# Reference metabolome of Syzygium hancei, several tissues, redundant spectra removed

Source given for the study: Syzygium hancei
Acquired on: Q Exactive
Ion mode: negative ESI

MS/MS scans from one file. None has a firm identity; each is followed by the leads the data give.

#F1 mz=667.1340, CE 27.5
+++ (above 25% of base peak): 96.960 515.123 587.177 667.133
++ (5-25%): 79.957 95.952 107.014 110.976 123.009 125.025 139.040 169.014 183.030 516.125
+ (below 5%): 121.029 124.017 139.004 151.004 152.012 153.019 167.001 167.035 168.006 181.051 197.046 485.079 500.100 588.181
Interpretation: Precursor loses SO3 to 587.177. Small ions: 139.040 C7H7O3-, 125.025 C6H5O3-. No formula scored well. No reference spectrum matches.

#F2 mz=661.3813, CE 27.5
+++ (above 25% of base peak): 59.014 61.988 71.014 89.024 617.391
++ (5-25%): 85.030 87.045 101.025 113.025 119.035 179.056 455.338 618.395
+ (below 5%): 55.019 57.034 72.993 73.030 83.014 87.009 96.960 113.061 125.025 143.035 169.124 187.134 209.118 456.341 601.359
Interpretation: Tentative formulas, best first: C33H57O13- (82% of fragment height). If C33H57O13-: peaks explained: 617.391 C32H57O11-, 455.338 C26H47O6-, 179.056 C6H11O6-, 119.035 C4H7O4-, 113.025 C5H5O3-, 101.025 C4H5O3-, 89.024 C3H5O3-, 87.045 C4H7O2-, 85.030 C4H5O2-, 73.030 C3H5O2-, 71.014 C3H3O2-, 59.014 C2H3O2-. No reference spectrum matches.

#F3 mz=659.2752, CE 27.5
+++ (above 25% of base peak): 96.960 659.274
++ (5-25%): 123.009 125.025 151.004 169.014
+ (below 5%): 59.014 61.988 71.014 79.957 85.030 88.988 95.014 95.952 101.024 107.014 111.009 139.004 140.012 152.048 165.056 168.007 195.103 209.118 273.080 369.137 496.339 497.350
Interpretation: C31H47O13S-; most likely C31H48O13S as [M-H]-. No structure assigned.
Peaks:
- m/z 96.960 HO4S-
- m/z 125.025 C6H5O3-
- m/z 169.014 C7H5O5-
- m/z 209.118 C12H17O3-
- m/z 659.274 C31H47O13S- precursor

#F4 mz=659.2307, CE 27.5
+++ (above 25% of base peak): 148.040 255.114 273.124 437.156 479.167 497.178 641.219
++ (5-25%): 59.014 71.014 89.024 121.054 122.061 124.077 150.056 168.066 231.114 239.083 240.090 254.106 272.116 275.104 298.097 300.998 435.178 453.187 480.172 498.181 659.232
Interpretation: Precursor loses C6H10O5 to 497.178, C6H12O6 to 479.167. Tentative formulas, best first: C28H39N2O16- (97% of fragment height). Top candidate: [M-H]- of C28H40N2O16. If C28H39N2O16-: peaks explained: 641.219 C28H37N2O15-, 497.178 C22H29N2O11-, 479.167 C22H27N2O10-, 437.156 C20H25N2O9-, 435.178 C21H27N2O8-, 275.104 C14H15N2O4-, 273.124 C15H17N2O3-, 255.114 C15H15N2O2-, 239.083 C14H11N2O2-, 231.114 C13H15N2O2-, 168.066 C8H10NO3-, 150.056 C8H8NO2-, 148.040 C8H6NO2-, 124.077 C7H10NO-, 122.061 C7H8NO-, 89.024 C3H5O3-, 71.014 C3H3O2-, 59.014 C2H3O2-. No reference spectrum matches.

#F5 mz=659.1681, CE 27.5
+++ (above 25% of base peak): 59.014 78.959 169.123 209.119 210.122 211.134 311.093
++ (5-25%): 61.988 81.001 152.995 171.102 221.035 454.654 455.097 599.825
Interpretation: Small ions: 169.123 C10H17O2-, 59.014 C2H3O2-. No formula scored well. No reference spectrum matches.

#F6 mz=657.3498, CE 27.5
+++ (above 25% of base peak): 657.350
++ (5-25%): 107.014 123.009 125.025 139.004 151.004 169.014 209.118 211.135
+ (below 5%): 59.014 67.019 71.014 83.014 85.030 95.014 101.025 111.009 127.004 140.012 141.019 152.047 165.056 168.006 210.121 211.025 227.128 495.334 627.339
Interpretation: Tentative formulas, best first: C33H53O13- (90% of fragment height). If C33H53O13-: fragment formulas: 627.339 C32H51O12-, 495.334 C28H47O7-, 227.128 C12H19O4-, 211.135 C12H19O3-, 211.025 C9H7O6-, 209.118 C12H17O3-, 169.014 C7H5O5-, 165.056 C9H9O3-, 141.019 C6H5O4-, 127.004 C5H3O4-, 125.025 C6H5O3-, 111.009 C5H3O3-, 101.025 C4H5O3-, 95.014 C5H3O2-, 85.030 C4H5O2-, 83.014 C4H3O2-, 71.014 C3H3O2-, 67.019 C4H3O-, 59.014 C2H3O2-. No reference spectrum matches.

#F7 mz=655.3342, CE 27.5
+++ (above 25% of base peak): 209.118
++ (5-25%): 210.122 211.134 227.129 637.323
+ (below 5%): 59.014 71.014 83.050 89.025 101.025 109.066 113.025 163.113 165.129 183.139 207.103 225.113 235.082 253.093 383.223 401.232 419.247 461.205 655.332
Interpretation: C33H51O13-; most likely C33H52O13 as [M-H]-. No structure assigned.
Peaks:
- m/z 207.103 C12H15O3-
- m/z 209.118 C12H17O3-
- m/z 211.134 C12H19O3-
- m/z 225.113 C12H17O4-
- m/z 227.129 C12H19O4-
- m/z 253.093 C9H17O8-
- m/z 637.323 C33H49O12- (H2O lost)
- m/z 655.332 C33H51O13- precursor

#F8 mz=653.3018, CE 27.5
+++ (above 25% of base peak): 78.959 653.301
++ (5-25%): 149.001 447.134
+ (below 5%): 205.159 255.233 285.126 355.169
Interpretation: Ion formula probably C33H51O9P2-.
Peaks:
- m/z 78.959 O3P-
- m/z 149.001 C4H6O4P-
- m/z 447.134 C19H29O8P2-
- m/z 653.301 C33H51O9P2- precursor

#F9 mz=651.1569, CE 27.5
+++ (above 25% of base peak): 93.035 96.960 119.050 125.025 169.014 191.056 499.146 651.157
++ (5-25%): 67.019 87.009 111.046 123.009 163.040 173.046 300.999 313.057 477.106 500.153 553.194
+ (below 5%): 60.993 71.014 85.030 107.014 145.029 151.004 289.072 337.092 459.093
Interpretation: Small ions: 173.046 C7H9O5-, 125.025 C6H5O3-, 111.046 C6H7O2-, 93.035 C6H5O-, 87.009 C3H3O3-, 67.019 C4H3O-. Possible markers: 93.035 (phenolate). No formula scored well. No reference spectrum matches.

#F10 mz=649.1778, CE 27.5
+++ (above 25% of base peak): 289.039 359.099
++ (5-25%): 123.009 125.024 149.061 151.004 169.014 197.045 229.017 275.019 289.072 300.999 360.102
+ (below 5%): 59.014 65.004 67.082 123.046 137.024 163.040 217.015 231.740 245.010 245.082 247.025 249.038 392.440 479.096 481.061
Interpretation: Ion formula probably C30H33O16-.
Peaks:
- m/z 125.024 C6H5O3-
- m/z 137.024 C7H5O3-
- m/z 149.061 C9H9O2-
- m/z 169.014 C7H5O5-
- m/z 197.045 C9H9O5-
- m/z 247.025 C12H7O6-
- m/z 275.019 C13H7O7-
- m/z 289.072 C15H13O6-
- m/z 359.099 C15H19O10-

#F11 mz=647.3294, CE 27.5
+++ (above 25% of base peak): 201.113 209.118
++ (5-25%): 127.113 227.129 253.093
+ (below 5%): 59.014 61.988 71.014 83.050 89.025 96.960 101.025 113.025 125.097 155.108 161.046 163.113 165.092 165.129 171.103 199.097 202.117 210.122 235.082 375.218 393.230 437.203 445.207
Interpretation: C31H51O14-; most likely C31H52O14 as [M-H]-. No structure assigned.
Peaks:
- m/z 83.050 C5H7O-
- m/z 101.025 C4H5O3-
- m/z 127.113 C8H15O-
- m/z 201.113 C10H17O4-
- m/z 209.118 C12H17O3-
- m/z 227.129 C12H19O4-
- m/z 235.082 C9H15O7-
- m/z 253.093 C9H17O8-

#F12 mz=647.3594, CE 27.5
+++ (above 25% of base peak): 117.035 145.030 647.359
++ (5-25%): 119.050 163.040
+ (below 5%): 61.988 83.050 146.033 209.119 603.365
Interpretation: Ion formula probably C39H51O8-.
Peaks:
- m/z 117.035 C8H5O-
- m/z 119.050 C8H7O-
- m/z 145.030 C9H5O2-
- m/z 163.040 C9H7O3-
- m/z 647.359 C39H51O8- precursor

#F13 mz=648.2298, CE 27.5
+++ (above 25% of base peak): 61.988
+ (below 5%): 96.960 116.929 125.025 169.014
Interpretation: Tentative formulas, best first: C31H38NO14- (84% of fragment height). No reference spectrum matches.

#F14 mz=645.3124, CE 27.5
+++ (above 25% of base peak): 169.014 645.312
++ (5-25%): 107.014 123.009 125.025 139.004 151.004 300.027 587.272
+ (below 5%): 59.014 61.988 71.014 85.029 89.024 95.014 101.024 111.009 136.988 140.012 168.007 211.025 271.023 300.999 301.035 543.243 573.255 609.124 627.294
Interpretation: Tentative formulas, best first: C31H49O14- (89% of fragment height). If C31H49O14-: peaks explained: 587.272 C28H43O13-, 573.255 C27H41O13-, 211.025 C9H7O6-, 169.014 C7H5O5-, 125.025 C6H5O3-, 111.009 C5H3O3-, 101.024 C4H5O3-, 95.014 C5H3O2-, 89.024 C3H5O3-, 85.029 C4H5O2-, 71.014 C3H3O2-, 59.014 C2H3O2-. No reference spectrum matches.

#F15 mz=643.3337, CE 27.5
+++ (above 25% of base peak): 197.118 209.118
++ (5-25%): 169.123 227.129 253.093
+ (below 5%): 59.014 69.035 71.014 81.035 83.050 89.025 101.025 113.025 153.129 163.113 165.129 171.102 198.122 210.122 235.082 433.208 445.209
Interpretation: C32H51O13-; most likely C32H52O13 as [M-H]-. No structure assigned.
Peaks:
- m/z 169.123 C10H17O2-
- m/z 197.118 C11H17O3-
- m/z 209.118 C12H17O3-
- m/z 227.129 C12H19O4-
- m/z 253.093 C9H17O8-

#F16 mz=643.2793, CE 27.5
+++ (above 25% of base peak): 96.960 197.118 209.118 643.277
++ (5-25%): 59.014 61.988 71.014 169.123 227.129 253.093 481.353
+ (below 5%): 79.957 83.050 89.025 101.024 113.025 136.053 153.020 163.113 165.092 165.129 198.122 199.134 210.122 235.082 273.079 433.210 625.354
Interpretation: Small ions: 169.123 C10H17O2-, 71.014 C3H3O2-, 59.014 C2H3O2-. No formula scored well. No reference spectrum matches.

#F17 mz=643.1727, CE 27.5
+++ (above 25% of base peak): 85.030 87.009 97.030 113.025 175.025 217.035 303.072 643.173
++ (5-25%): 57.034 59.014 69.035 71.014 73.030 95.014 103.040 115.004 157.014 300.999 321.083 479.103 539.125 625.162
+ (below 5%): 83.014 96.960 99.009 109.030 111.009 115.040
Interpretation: [M-H]- of C24H36O20; a weak lead is CC1OC(O)C(OC2OC(C(=O)O)C(OC3OC(C)C(O)C(O)C3OC3OC(C(=O)O)=CC(O)C3O)C(O)C2O)C(O)C1O or something close to it. Class: Organooxygen compounds.
Ranked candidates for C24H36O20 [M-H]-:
- CC1OC(O)C(OC2OC(C(=O)O)C(OC3OC(C)C(O)C(O)C3OC3OC(C(=O)O)=CC(O)C3O)C(O)C2O)C(O)C1O: 34%
- something else: 66%
Peaks:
- m/z 57.034 C3H5O-
- m/z 59.014 C2H3O2-
- m/z 69.035 C4H5O-
- m/z 71.014 C3H3O2-
- m/z 73.030 C3H5O2-
- m/z 83.014 C4H3O2-
- m/z 85.030 C4H5O2-
- m/z 87.009 C3H3O3-
- m/z 95.014 C5H3O2-
- m/z 97.030 C5H5O2-
- m/z 103.040 C4H7O3-
- m/z 111.009 C5H3O3-
- m/z 113.025 C5H5O3-
- m/z 115.004 C4H3O4-
- m/z 115.040 C5H7O3-
- m/z 157.014 C6H5O5-
- m/z 175.025 C6H7O6-
- m/z 217.035 C8H9O7-
- m/z 303.072 C12H15O9-
- m/z 321.083 C12H17O10-
- m/z 539.125 C20H27O17- (C4H8O3 lost)
- m/z 625.162 C24H33O19- (H2O lost)
- m/z 643.173 C24H35O20- precursor

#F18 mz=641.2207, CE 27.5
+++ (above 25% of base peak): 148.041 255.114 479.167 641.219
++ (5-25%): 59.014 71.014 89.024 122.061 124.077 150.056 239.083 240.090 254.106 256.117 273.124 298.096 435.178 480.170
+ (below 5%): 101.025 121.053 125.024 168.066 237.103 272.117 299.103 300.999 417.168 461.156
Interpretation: Precursor loses C6H10O5 to 479.167. Small ions: 150.056 C8H8NO2-, 124.077 C7H10NO-, 122.061 C7H8NO-, 89.024 C3H5O3-, 71.014 C3H3O2-, 59.014 C2H3O2-. No formula scored well. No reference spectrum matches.

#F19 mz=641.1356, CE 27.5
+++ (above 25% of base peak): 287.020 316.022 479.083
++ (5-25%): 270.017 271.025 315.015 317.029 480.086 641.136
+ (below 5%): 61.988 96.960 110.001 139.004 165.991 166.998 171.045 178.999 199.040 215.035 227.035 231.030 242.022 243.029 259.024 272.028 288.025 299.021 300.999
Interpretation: Likely Myricetin 3,3'-digalactoside, O=c1c(OC2OC(CO)C(O)C(O)C2O)c(-c2cc(O)c(O)c(OC3OC(CO)C(O)C(O)C3O)c2)oc2cc(O)cc(O)c12 or a close isomer (C27H30O18, [M-H]-). Class: Flavonoids.
Peaks:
- m/z 316.022 C15H8O8-•
- m/z 479.083 C21H19O13- (C6H10O5 lost)
- m/z 641.136 C27H29O18- precursor
